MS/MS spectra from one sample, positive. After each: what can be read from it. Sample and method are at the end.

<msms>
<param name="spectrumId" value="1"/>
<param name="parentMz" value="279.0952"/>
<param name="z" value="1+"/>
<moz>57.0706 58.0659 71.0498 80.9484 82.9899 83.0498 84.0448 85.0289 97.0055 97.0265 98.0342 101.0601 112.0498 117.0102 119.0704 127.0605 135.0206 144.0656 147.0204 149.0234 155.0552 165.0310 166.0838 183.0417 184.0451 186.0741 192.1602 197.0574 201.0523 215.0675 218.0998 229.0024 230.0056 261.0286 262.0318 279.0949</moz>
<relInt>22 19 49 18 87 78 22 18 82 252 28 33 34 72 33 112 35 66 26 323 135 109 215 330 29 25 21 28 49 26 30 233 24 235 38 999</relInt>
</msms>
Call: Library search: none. Formula: undetermined. Small ions: 144.0656 C6H10NO3+, 119.0704 C5H11O3+, 101.0601 C5H9O2+, 85.0289 C4H5O2+, 84.0448 C4H6NO+, 83.0498 C5H7O+, 71.0498 C4H7O+, 58.0659 C3H8N+, 57.0706 C4H9+. Retention time: 1.7 min.

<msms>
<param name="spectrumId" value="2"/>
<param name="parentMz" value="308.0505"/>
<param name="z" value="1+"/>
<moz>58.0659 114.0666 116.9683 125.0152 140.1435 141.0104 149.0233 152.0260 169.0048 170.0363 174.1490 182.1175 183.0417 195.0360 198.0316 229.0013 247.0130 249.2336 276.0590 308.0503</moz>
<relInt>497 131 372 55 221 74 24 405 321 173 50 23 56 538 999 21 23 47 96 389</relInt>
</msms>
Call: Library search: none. Formula: undetermined. Small ions: 114.0666 C4H8N3O+. Retention time: 1.8 min.

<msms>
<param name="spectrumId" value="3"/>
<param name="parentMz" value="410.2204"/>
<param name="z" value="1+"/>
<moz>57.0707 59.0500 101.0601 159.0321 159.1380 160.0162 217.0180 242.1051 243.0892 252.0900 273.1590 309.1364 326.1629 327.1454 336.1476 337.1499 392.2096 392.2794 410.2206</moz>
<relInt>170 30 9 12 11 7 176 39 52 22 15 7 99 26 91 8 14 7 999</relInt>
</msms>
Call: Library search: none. Formula: undetermined. Small ions: 159.1380 C9H19O2+, 101.0601 C5H9O2+. Retention time: 2.2 min.

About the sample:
Organism or sample type: Homo sapiens
Acquired on: Q-Exactive MS
Study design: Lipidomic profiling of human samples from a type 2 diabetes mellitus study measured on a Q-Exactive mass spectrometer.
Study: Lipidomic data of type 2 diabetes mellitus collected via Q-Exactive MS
